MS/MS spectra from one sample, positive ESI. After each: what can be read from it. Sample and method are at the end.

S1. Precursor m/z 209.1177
strong (>30%): 209.1167 [C12H17O3+ precursor] 149.0961 [C10H13O+ (C2H4O2 lost)] 143.9966 131.0854 [C10H11+ (C2H6O3 lost)] 84.9597
medium (5-30%): 191.1063 [C12H15O2+ (H2O lost)] 149.0598 [C9H9O2+ (C3H8O lost)] 145.1011 [C11H13+ (CH2O2 + H2O lost)] 125.9861 107.0855 [C8H11+]
The ion is C12H17O3+. tR 2.3 min.
Candidates, with the chance of each: 12-hydroxyjasmonic acid, O=C(O)CC1CCC(=O)C1CC=CCCO as [M+H-H2O]+: 7%; 2-[4-oxo-5-[(Z)-pent-2-enyl]cyclopent-2-en-1-yl]acetic acid, CCC=CCC1C(=O)C=CC1CC(=O)O as [M+H]+: 4%; none of these: 89%

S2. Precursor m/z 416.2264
strong (>30%): 381.1905 [C20H29O7+ (H2O + NH3 lost)] 86.0965 72.0810 70.0654
medium (5-30%): 363.1800 [C20H27O6+ (2 H2O + NH3 lost)] 345.1695 [C20H25O5+ (H9NO3 lost)] 317.1743 [C19H25O4+ (CH9NO4 lost)] 120.0806 110.0711 84.0809
Tentative composition C20H34NO8+. This scan alone may not settle the call. tR 2.2 min.

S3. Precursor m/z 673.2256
strong (>30%): 313.1289 285.1341 279.1320 202.0980 [C11H12N3O+] 159.0917 [C10H11N2+] 136.0757 [C8H10NO+] 116.0704 [C5H10NO2+] 86.0965 [C5H12N+] 72.0810 [C4H10N+] 70.0654 [C4H8N+]
Ion C30H37N6O10S+, likely [M+H]+ of C30H36N6O10S; structure open. tR 2.4 min.

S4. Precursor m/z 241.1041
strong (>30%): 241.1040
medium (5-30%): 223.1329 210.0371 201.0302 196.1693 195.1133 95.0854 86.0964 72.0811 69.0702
Fragments with one fitting formula: 95.0854 C7H11+, 86.0964 C5H12N+, 69.0702 C5H9+. Possible markers: 86.0964 (leucine or isoleucine immonium). tR 2.2 min.

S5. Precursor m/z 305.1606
strong (>30%): 112.0869 [C5H10N3+] 70.0654 [C4H8N+]
medium (5-30%): 305.1642 [C15H21N4O3+ precursor] 86.0966 [C5H12N+]
weak (<5%): 265.1040 177.0546 113.0901 72.0811 71.0686
Tentative composition C15H21N4O3+. tR 2.3 min.
Candidates for C15H20N4O3 [M+H]+, with the chance of each: COc1cc(C=CC(=O)NC2CCCN2C(=N)N)ccc1O (in silico): 13%; none of these: 87%

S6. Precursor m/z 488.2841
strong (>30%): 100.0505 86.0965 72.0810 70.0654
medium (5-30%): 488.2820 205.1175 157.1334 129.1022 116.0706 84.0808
Fragments with one fitting formula: 116.0706 C5H10NO2+, 86.0965 C5H12N+, 84.0808 C5H10N+, 72.0810 C4H10N+, 70.0654 C4H8N+. Possible markers: 86.0965 (leucine or isoleucine immonium), 70.0654 (proline immonium). tR 2.3 min.

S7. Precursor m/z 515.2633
strong (>30%): 515.2607 [C28H36N4NaO4+ precursor] 86.0965 [C5H12N+] 72.0810 [C4H10N+] 70.0654 [C4H8N+]
medium (5-30%): 215.1384 [C10H19N2O3+] 206.1176 [C12H16NO2+] 129.1021 [C6H13N2O+] 116.0704 [C5H10NO2+] 110.0712 [C5H8N3+] 84.0808 [C5H10N+]
Ion C28H36N4NaO4+, likely [M+Na]+ of C28H36N4O4; structure open. Another ion of the same compound would help confirm this. tR 2.2 min.

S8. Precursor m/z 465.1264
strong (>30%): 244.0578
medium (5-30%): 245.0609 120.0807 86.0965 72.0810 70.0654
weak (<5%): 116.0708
Fragments with one fitting formula: 120.0807 C8H10N+, 86.0965 C5H12N+, 72.0810 C4H10N+, 70.0654 C4H8N+. Possible markers: 120.0807 (phenylalanine immonium), 86.0965 (leucine or isoleucine immonium). Tentative formulas, best first: C19H21N4O10+ 0.10. tR 2.3 min.

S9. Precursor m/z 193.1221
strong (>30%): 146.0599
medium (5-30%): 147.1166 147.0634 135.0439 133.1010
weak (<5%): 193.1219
Tentative composition C12H17O2+. Some main peaks are unassigned, so the spectrum may be mixed. tR 2.2 min.

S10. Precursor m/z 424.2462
strong (>30%): 231.1702 [C11H23N2O3+] 118.0862 [C5H12NO2+] 100.0757 [C5H10NO+]
medium (5-30%): 259.1653 [C12H23N2O4+] 128.0705 [C6H10NO2+] 120.0808 [C8H10N+] 86.0965 [C5H12N+] 84.0809 [C5H10N+] 72.0811 [C4H10N+] 70.0654 [C4H8N+]
Tentative composition C21H34N3O6+. This scan alone may not settle the call. tR 2.4 min.

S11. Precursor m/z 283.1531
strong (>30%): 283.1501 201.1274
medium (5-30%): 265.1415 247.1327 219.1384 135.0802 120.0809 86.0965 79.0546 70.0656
Neutral losses: H2O to 265.1415, 2 H2O to 247.1327, CH2O2 + H2O to 219.1384. Fragments with one fitting formula: 120.0809 C8H10N+, 86.0965 C5H12N+, 79.0546 C6H7+, 70.0656 C4H8N+. Possible markers: 120.0809 (phenylalanine immonium), 86.0965 (leucine or isoleucine immonium), 70.0656 (proline immonium). tR 2.4 min.

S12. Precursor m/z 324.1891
strong (>30%): 324.1888 [C14H27N3NaO4+ precursor] 211.1051 [C8H16N2NaO3+] 86.0964 [C5H12N+]
medium (5-30%): 283.0839 257.1056 239.0958 210.0734 [C8H13NNaO4+] 84.0809 [C5H10N+] 72.0810 [C4H10N+] 70.0654 [C4H8N+]
Ion C14H27N3NaO4+, likely [M+Na]+ of C14H27N3O4; structure open. This scan alone may not settle the call. tR 2.2 min.

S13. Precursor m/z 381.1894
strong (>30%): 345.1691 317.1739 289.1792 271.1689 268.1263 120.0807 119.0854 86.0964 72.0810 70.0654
Neutral losses: 2 H2O to 345.1691, CH2O2 + H2O to 317.1739. Fragments with one fitting formula: 120.0807 C8H10N+, 119.0854 C9H11+, 86.0964 C5H12N+, 72.0810 C4H10N+, 70.0654 C4H8N+. Possible markers: 120.0807 (phenylalanine immonium), 86.0964 (leucine or isoleucine immonium), 70.0654 (proline immonium). tR 2.2 min.

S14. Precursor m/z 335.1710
strong (>30%): 112.0868 [C5H10N3+] 70.0654 [C4H8N+]
medium (5-30%): 335.1714 [C16H23N4O4+ precursor] 86.0964 [C5H12N+]
weak (<5%): 120.0807 71.0687
Tentative composition C16H23N4O4+. tR 2.3 min.

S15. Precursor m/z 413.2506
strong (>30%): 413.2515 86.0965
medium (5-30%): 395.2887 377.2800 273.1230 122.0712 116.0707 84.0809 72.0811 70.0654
Fragments with one fitting formula: 116.0707 C5H10NO2+, 86.0965 C5H12N+, 84.0809 C5H10N+, 72.0811 C4H10N+, 70.0654 C4H8N+. Possible markers: 86.0965 (leucine or isoleucine immonium), 84.0809 (lysine or pipecolate immonium), 70.0654 (proline immonium). tR 2.4 min.

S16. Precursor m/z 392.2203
strong (>30%): 199.1439 [C10H19N2O2+] 149.0234 [C8H5O3+] 120.0807 [C8H10N+] 98.0964 [C6H12N+] 88.0757 [C4H10NO+] 86.0965 [C5H12N+] 70.0654 [C4H8N+]
medium (5-30%): 227.1393 [C11H19N2O3+] 114.0914 [C6H12NO+] 72.0810 [C4H10N+]
Ion C20H30N3O5+, likely [M+H]+ of C20H29N3O5; structure open. tR 2.3 min.

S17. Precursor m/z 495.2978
strong (>30%): 495.2977 [C28H39N4O4+ precursor] 223.1558 [C11H19N4O+] 120.0807 [C8H10N+] 110.0712 [C5H8N3+] 86.0965 [C5H12N+] 84.0808 [C5H10N+] 72.0810 [C4H10N+] 70.0654 [C4H8N+]
medium (5-30%): 251.1502 [C12H19N4O2+] 112.1119 [C7H14N+]
Ion C28H39N4O4+, likely [M+H]+ of C28H38N4O4; structure open. tR 2.3 min.
Candidates for C28H38N4O4 [M+H]+, with the chance of each: O=C1CC2NCCCNCCCCN(CCCN1)C(=O)CCc1ccc(O)c(c1)Oc1ccc2cc1 (in silico): 17%; none of these: 83%

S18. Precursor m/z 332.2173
strong (>30%): 173.1285 [C8H17N2O2+] 86.0965 [C5H12N+]
medium (5-30%): 201.1233 [C9H17N2O3+] 174.1321 149.0597 [C9H9O2+] 132.1019 [C6H14NO2+] 123.0438 [C7H7O2+] 87.0554 [C3H7N2O+] 70.0654 [C4H8N+] 60.0448 [C2H6NO+]
Tentatively Ser-Ile-Leu, CCC(C)C(NC(=O)C(N)CO)C(=O)NC(CC(C)C)C(=O)O or a related isomer (C15H29N3O5, [M+H]+). Class: Carboxylic acids and derivatives. tR 2.3 min.
Candidates for C15H29N3O5 [M+H]+, with the chance of each: Ser-Ile-Ile, CCC(C)C(NC(=O)C(NC(=O)C(N)CO)C(C)CC)C(=O)O: 16%; Ser-Ile-Leu, CCC(C)C(NC(=O)C(N)CO)C(=O)NC(CC(C)C)C(=O)O: 10%; Ser-Leu-Leu, CC(C)CC(NC(=O)C(CC(C)C)NC(=O)C(N)CO)C(=O)O: 4%; Ser-Leu-Ile, CCC(C)C(NC(=O)C(CC(C)C)NC(=O)C(N)CO)C(=O)O: 4%; none of these: 66%

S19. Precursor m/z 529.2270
strong (>30%): 529.2280 [C26H33N4O8+ precursor] 353.1019 [C20H17O6+] 321.0758 [C19H13O5+] 231.0653 131.1291 [C5H15N4+] 114.1026 [C5H12N3+] 86.0965 [C5H12N+] 72.0811 [C4H10N+] 70.0654 [C4H8N+]
medium (5-30%): 129.1021 [C6H13N2O+]
Tentative composition C26H33N4O8+. This scan alone may not settle the call. tR 2.3 min.

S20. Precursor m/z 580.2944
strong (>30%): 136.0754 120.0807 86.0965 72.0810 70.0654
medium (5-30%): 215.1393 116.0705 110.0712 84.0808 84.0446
Fragments with one fitting formula: 120.0807 C8H10N+, 116.0705 C5H10NO2+, 86.0965 C5H12N+, 84.0808 C5H10N+, 84.0446 C4H6NO+, 72.0810 C4H10N+, 70.0654 C4H8N+. Possible markers: 120.0807 (phenylalanine immonium), 86.0965 (leucine or isoleucine immonium), 84.0808 (lysine or pipecolate immonium). tR 2.2 min.

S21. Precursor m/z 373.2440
strong (>30%): 86.0965 [C5H12N+]
medium (5-30%): 243.1333 [C11H19N2O4+] 242.1494 [C11H20N3O3+] 225.1235 [C11H17N2O3+] 215.1391 [C10H19N2O3+] 197.1284 [C10H17N2O2+] 196.1445 [C10H18N3O+] 132.1019 [C6H14NO2+] 84.0444 [C4H6NO+] 70.0654 [C4H8N+]
Tentatively Gln-Leu-Ile, CCC(C)C(NC(=O)C(CC(C)C)NC(=O)C(N)CCC(N)=O)C(=O)O or a related isomer (C17H32N4O5, [M+H]+). Class: Carboxylic acids and derivatives. tR 2.2 min.

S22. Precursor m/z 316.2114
strong (>30%): 316.2118 [C16H30NO5+ precursor] 269.0326 245.1354 149.0597 [C9H9O2+] 99.0804 [C6H11O+] 81.0701 [C6H9+]
medium (5-30%): 287.0432 177.0546 158.1178 [C8H16NO2+] 86.0965 [C5H12N+]
Ion C16H30NO5+, likely [M+H]+ of C16H29NO5; structure open. tR 2.4 min.

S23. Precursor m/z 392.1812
strong (>30%): 261.0897 243.1339 [C11H19N2O4+] 233.0953 [C17H13O+] 188.0737 149.0233 [C8H5O3+] 120.0807 [C8H10N+] 104.0528 86.0965 [C5H12N+] 72.0810 [C4H10N+] 70.0654 [C4H8N+]
Ion C19H26N3O6+, likely [M+H]+ of C19H25N3O6; structure open. Class: Carboxylic acids and derivatives. This scan alone may not settle the call. tR 2.2 min.
Candidates for C19H25N3O6 [M+H]+, with the chance of each: Phe-Glu-Pro, NC(Cc1ccccc1)C(=O)NC(CCC(=O)O)C(=O)N1CCCC1C(=O)O: 19%; none of these: 81%

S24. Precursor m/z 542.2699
strong (>30%): 86.0965 [C5H12N+] 72.0811 [C4H10N+] 70.0654 [C4H8N+]
medium (5-30%): 279.1698 [C15H23N2O3+] 265.1540 [C14H21N2O3+] 236.1123 [C9H18NO6+] 215.1391 [C10H19N2O3+] 199.1440 [C10H19N2O2+] 187.1438 [C9H19N2O2+] 120.0806 [C8H10N+]
Ion C25H40N3O10+, likely [M+H]+ of C25H39N3O10; structure open. Class: Carboxylic acids and derivatives. tR 2.3 min.
Candidates for C25H39N3O10 [M+H]+, with the chance of each: CCC(C)C(NC(=O)C(NCC(=O)C(O)C(O)C(O)CO)C(C)O)C(=O)NC(Cc1ccccc1)C(=O)O (in silico): 17%; none of these: 83%

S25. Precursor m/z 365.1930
strong (>30%): 365.1933 [C15H29N2O8+ precursor] 253.1517 173.1284 [C8H17N2O2+] 120.0807 [C8H10N+] 86.0965 [C5H12N+]
medium (5-30%): 219.1494 [C13H19N2O+] 201.1232 [C9H17N2O3+] 154.0836 72.0811 [C4H10N+] 70.0654 [C4H8N+]
Tentative composition C15H29N2O8+. The call may need more than this one scan. tR 2.4 min.

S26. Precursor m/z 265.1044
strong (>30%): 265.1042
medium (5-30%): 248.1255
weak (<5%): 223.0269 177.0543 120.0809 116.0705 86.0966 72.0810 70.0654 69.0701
Fragments with one fitting formula: 120.0809 C8H10N+, 116.0705 C5H10NO2+, 86.0966 C5H12N+, 72.0810 C4H10N+, 70.0654 C4H8N+, 69.0701 C5H9+. tR 2.3 min.

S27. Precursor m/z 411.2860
strong (>30%): 393.2733 [C22H37N2O4+ (H2O lost)] 375.2645 [C22H35N2O3+ (2 H2O lost)] 120.0806 [C8H10N+] 109.0647 [C7H9O+] 86.0964 [C5H12N+] 72.0810 [C4H10N+] 70.0654 [C4H8N+]
medium (5-30%): 116.0704 [C5H10NO2+] 95.0490 [C6H7O+] 84.0807 [C5H10N+]
Tentative composition C22H39N2O5+. tR 2.3 min.

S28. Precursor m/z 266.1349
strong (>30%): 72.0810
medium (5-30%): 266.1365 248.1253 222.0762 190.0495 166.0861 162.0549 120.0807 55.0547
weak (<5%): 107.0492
Neutral losses: H2O to 248.1253. Fragments with one fitting formula: 72.0810 C4H10N+, 55.0547 C4H7+. Tentative formulas, best first: C12H21NNaO4+ 0.10. tR 2.3 min.

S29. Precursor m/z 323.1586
strong (>30%): 182.0811 [C9H12NO3+] 164.0706 [C9H10NO2+]
medium (5-30%): 183.0847 165.0742 136.0755 [C8H10NO+] 124.0756 [C7H10NO+] 86.0965 [C5H12N+] 70.0655 [C4H8N+]
weak (<5%): 195.1377 [C12H19O2+] 72.0810
Tentative composition C16H23N2O5+. tR 2.3 min.

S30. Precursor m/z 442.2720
strong (>30%): 442.2690 [C25H36N3O4+ precursor] 206.1175 [C12H16NO2+] 86.0965 [C5H12N+] 72.0811 [C4H10N+]
medium (5-30%): 262.1414 207.1216 205.1335 [C12H17N2O+] 177.0548 [C10H9O3+] 107.0492 [C7H7O+] 70.0654 [C4H8N+]
Ion C25H36N3O4+, likely [M+H]+ of C25H35N3O4; structure open. Class: Phenols. tR 2.3 min.
Candidates for C25H35N3O4 [M+H]+, with the chance of each: NCCCCN(CCCNC(=O)CCc1ccc(O)cc1)C(=O)CCc1ccc(O)cc1 (in silico): 9%; O=C(CCc1ccc(O)cc1)NCCCCNCCCNC(=O)CCc1ccc(O)cc1 (in silico): 5%; none of these: 86%

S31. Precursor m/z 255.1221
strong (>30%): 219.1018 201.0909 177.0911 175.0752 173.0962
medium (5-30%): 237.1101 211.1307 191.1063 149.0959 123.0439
Neutral losses: 2 H2O to 219.1018, 3 H2O to 201.0909, CH2O2 + H2O to 191.1063. Tentative formulas, best first: C13H19O5+ 0.80. If right, neutral C13H18O5, [M+H]+. Assuming C13H19O5+: assigned ions: 219.1018 C13H15O3+, 201.0909 C13H13O2+, 191.1063 C12H15O2+, 177.0911 C11H13O2+, 175.0752 C11H11O2+, 173.0962 C12H13O+, 149.0959 C10H13O+, 123.0439 C7H7O2+. tR 2.3 min.

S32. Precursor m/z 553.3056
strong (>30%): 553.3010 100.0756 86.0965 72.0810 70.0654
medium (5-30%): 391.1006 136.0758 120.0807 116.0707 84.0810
Fragments with one fitting formula: 120.0807 C8H10N+, 116.0707 C5H10NO2+, 86.0965 C5H12N+, 84.0810 C5H10N+, 72.0810 C4H10N+, 70.0654 C4H8N+. Possible markers: 120.0807 (phenylalanine immonium), 86.0965 (leucine or isoleucine immonium), 84.0810 (lysine or pipecolate immonium). tR 2.2 min.

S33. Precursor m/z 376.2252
strong (>30%): 233.1648 [C14H21N2O+] 120.0807 [C8H10N+] 116.0706 [C5H10NO2+] 86.0965 [C5H12N+]
medium (5-30%): 261.1596 [C15H21N2O2+] 199.1809 [C11H23N2O+] 87.0997 84.0810 [C5H10N+] 72.0811 [C4H10N+] 70.0654 [C4H8N+]
Tentatively Leu-Phe-Pro, CC(C)CC(N)C(=O)NC(Cc1ccccc1)C(=O)N1CCCC1C(=O)O or a related isomer (C20H29N3O4, [M+H]+). tR 2.3 min.
Candidates for C20H29N3O4 [M+H]+, with the chance of each: Leu-Phe-Pro, CC(C)CC(N)C(=O)NC(Cc1ccccc1)C(=O)N1CCCC1C(=O)O: 25%; Ile-Phe-Pro, CCC(C)C(N)C(=O)NC(Cc1ccccc1)C(=O)N1CCCC1C(=O)O: 9%; Phe-Leu-Pro, CC(C)CC(NC(=O)C(N)Cc1ccccc1)C(=O)N1CCCC1C(=O)O: 4%; Phe-Ile-Pro, CCC(C)C(NC(=O)C(N)Cc1ccccc1)C(=O)N1CCCC1C(=O)O: 4%; none of these: 58%

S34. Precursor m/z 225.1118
strong (>30%): 123.1167 [C9H15+] 119.0855 [C9H11+] 109.1011 [C8H13+] 76.0395
medium (5-30%): 180.1381 179.1065 [C11H15O2+ (CH2O2 lost)] 165.0909 [C10H13O2+ (C2H4O2 lost)] 161.0960 [C11H13O+ (CH2O2 + H2O lost)] 151.1117 [C10H15O+ (C2H2O3 lost)] 133.1011 [C10H13+ (C2H4O4 lost)]
Ion C12H17O4+, likely [M+H]+ of C12H16O4; structure open. tR 2.3 min.
Candidates for C12H16O4 [M+H]+, with the chance of each: CC12CCC(C(=C(O)C(=O)O)C1=O)C2(C)C: 23%; CC1(C)C2CCC1(C)C1(O)C(=O)OC(=O)C21: 5%; none of these: 72%

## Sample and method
Source: Mus musculus
MS platform: Q Exactive
Sample: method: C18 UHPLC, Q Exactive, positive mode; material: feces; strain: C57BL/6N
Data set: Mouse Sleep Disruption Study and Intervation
